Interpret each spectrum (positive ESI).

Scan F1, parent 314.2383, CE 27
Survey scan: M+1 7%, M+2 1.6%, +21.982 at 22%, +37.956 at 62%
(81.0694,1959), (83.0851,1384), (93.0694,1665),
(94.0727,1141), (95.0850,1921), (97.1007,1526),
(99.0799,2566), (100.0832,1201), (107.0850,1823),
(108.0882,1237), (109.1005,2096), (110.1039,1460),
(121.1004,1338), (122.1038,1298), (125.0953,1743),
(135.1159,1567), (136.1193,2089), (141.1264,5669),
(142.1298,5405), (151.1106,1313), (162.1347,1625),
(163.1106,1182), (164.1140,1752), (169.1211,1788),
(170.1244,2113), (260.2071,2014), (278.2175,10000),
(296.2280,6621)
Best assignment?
By mass alone: 109.1005 C8H13+, 107.0850 C8H11+, 99.0799 C6H11O+, 97.1007 C7H13+, 95.0850 C7H11+, 93.0694 C7H9+, 83.0851 C6H11+, 81.0694 C6H9+. Elutes at 61 s.

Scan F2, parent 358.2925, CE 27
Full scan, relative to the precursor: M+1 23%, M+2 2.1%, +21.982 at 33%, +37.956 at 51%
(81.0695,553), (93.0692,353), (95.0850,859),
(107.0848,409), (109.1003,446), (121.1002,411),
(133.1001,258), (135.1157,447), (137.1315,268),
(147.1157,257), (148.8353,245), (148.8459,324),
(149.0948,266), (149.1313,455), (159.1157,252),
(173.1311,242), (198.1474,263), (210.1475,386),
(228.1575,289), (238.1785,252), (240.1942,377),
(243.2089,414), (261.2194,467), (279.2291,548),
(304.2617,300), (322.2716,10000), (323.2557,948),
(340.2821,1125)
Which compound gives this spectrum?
By mass alone: 95.0850 C7H11+, 81.0695 C6H9+. Elutes at 62 s.

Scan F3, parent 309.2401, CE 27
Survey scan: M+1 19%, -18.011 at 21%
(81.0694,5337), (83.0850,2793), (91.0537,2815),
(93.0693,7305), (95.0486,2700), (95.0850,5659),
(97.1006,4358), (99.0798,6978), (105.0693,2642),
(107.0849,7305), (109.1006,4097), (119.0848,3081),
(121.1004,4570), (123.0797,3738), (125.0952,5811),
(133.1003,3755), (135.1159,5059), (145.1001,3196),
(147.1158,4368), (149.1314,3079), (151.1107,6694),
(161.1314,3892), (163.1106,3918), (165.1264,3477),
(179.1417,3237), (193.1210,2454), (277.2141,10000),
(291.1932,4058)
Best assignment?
By mass alone: 165.1264 C11H17O+, 163.1106 C11H15O+, 161.1314 C12H17+, 151.1107 C10H15O+, 149.1314 C11H17+, 147.1158 C11H15+, 135.1159 C10H15+, 133.1003 C10H13+, 125.0952 C8H13O+, 123.0797 C8H11O+, 121.1004 C9H13+, 119.0848 C9H11+, 109.1006 C8H13+, 107.0849 C8H11+, 105.0693 C8H9+, 99.0798 C6H11O+, 97.1006 C7H13+, 95.0850 C7H11+, 95.0486 C6H7O+, 93.0693 C7H9+, 91.0537 C7H7+, 83.0850 C6H11+, 81.0694 C6H9+. Commonly read as 91.0537 (benzyl or tropylium), though other structures fit. Elutes at 64 s.

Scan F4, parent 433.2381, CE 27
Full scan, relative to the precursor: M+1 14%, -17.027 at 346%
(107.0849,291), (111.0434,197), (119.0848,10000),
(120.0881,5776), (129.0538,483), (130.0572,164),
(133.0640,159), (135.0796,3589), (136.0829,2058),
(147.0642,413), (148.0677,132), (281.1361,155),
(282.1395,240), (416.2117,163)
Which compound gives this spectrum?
By mass alone: 135.0796 C9H11O+, 119.0848 C9H11+. Elutes at 65 s.

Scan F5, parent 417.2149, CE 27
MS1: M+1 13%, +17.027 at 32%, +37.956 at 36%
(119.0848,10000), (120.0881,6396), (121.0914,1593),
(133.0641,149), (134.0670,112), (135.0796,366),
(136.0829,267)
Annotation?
By mass alone: 119.0848 C9H11+. Formula candidates: C19H34N2O6P+ (score 0.34, explains 82%); C24H30N2NaO3+ (score 0.19, explains 82%). Elutes at 66 s.

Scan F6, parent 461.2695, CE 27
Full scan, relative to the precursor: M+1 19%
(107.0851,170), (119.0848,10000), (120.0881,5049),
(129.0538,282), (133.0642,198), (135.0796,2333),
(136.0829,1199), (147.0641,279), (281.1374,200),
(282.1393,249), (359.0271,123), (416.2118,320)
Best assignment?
By mass alone: 135.0796 C9H11O+, 119.0848 C9H11+. Elutes at 67 s.

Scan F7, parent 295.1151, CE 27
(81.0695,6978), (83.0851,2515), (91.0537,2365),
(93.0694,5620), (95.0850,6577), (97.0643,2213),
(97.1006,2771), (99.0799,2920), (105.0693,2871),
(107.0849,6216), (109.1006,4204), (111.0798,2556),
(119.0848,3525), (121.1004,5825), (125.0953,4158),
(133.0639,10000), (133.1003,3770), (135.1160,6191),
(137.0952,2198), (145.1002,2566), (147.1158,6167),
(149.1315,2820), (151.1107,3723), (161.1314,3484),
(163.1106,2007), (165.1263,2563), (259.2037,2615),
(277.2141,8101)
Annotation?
Tentative composition C11H15N6O4+. The call may need more than this one scan. Confidence 0.57. The spectrum may be mixed. Elutes at 67 s.
Peaks: m/z 81.0695 C6H9+; m/z 83.0851 C6H11+; m/z 91.0537 C7H7+; m/z 93.0694 C7H9+; m/z 95.0850 C7H11+; m/z 97.0643 C6H9O+; m/z 97.1006 C7H13+; m/z 99.0799 C6H11O+; m/z 111.0798 C7H11O+
Ranked candidates for C11H14N6O4 [M+H]+: NC(=O)Nc1ncnc2c1ncn2C1CC(O)C(CO)O1, p=12%; none of these, p=88%

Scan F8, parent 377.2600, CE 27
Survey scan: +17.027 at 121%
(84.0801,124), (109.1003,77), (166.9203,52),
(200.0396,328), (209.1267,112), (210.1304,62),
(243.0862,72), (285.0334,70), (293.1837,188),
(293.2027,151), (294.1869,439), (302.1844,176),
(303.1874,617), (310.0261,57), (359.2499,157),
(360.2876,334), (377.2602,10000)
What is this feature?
By mass alone: 109.1003 C8H13+, 84.0801 C5H10N+. Commonly read as 84.0801 (lysine or pipecolate immonium), though other structures fit. Elutes at 67 s.

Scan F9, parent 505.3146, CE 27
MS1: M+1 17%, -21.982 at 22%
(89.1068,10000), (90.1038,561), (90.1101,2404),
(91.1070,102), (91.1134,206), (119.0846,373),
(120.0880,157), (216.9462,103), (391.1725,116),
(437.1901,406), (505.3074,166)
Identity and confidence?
By mass alone: 89.1068 C4H13N2+. Formula candidates: C23H46N4O6P+ (score 0.32, explains 53%). Elutes at 68 s.

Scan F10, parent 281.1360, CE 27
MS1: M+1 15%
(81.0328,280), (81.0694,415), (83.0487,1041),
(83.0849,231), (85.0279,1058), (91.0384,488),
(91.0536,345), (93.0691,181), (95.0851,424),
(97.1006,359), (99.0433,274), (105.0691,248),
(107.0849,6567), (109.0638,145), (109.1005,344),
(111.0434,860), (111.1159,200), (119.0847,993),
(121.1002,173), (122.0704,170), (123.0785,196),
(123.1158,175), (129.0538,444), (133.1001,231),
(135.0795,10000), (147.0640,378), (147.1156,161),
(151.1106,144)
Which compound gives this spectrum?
By mass alone: 135.0795 C9H11O+, 119.0847 C9H11+, 111.0434 C6H7O2+, 107.0849 C8H11+, 85.0279 C4H5O2+, 83.0487 C5H7O+. Formula candidates: C13H22NaO5+ (score 0.13, explains 100%). Elutes at 68 s.

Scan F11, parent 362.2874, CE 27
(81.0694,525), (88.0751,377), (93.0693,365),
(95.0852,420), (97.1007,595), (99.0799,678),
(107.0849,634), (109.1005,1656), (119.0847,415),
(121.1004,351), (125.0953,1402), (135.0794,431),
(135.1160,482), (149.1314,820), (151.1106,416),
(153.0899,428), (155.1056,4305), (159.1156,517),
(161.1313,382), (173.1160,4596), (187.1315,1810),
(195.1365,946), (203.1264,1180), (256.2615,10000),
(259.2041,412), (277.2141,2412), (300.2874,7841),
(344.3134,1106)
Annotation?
By mass alone: 173.1160 C9H17O3+, 159.1156 C12H15+, 155.1056 C9H15O2+, 149.1314 C11H17+, 125.0953 C8H13O+, 109.1005 C8H13+, 107.0849 C8H11+, 99.0799 C6H11O+, 97.1007 C7H13+, 81.0694 C6H9+. The spectrum may be mixed. Elutes at 69 s.

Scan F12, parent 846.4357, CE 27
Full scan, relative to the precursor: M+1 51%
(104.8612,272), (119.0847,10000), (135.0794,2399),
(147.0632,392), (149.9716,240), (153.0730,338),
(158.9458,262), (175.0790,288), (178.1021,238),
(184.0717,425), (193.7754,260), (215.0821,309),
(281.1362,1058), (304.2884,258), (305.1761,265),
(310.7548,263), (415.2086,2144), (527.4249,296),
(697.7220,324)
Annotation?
By mass alone: 135.0794 C9H11O+, 119.0847 C9H11+. Elutes at 70 s.

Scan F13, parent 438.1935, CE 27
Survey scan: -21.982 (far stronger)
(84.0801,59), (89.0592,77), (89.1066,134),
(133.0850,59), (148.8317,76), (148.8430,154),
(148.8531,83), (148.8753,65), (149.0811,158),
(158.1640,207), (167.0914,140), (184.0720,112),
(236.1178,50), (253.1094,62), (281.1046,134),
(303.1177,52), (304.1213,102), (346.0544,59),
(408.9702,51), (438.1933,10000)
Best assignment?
By mass alone: 158.1640 C8H20N3+, 149.0811 C7H9N4+, 133.0850 C6H13O3+, 89.1066 C4H13N2+, 89.0592 C4H9O2+, 84.0801 C5H10N+. Commonly read as 133.0850 (polyethylene glycol unit), 89.0592 (polyethylene glycol unit), 84.0801 (lysine or pipecolate immonium), though other structures fit. Elutes at 70 s.

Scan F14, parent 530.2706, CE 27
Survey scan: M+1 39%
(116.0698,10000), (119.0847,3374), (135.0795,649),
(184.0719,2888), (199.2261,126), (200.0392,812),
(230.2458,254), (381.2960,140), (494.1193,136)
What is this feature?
By mass alone: 135.0795 C9H11O+, 119.0847 C9H11+, 116.0698 C5H10NO2+. Formula candidates: C24H40N3O10+ (score 0.34, explains 93%). Elutes at 71 s.

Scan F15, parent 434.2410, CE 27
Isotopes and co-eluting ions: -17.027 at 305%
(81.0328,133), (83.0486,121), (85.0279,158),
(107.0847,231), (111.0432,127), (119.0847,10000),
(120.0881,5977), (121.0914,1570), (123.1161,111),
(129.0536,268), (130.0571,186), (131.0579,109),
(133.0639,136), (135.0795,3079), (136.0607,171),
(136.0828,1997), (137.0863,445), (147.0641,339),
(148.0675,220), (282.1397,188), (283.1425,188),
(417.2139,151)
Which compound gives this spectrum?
By mass alone: 135.0795 C9H11O+, 119.0847 C9H11+. Formula candidates: C19H37N3O6P+ (score 0.28, explains 78%). Elutes at 71 s.

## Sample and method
Source: Helicoverpa armigera
Acquired on: Thermo Fusion Tribrid Orbitrap
Study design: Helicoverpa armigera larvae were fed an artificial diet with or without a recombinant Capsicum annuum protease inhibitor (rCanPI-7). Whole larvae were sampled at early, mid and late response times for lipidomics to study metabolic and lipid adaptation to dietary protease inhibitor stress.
This injection: medium: artificial diet; treatment: artificial diet (control); material: whole larvae; method: positive mode; time: late response (48 h)
Study: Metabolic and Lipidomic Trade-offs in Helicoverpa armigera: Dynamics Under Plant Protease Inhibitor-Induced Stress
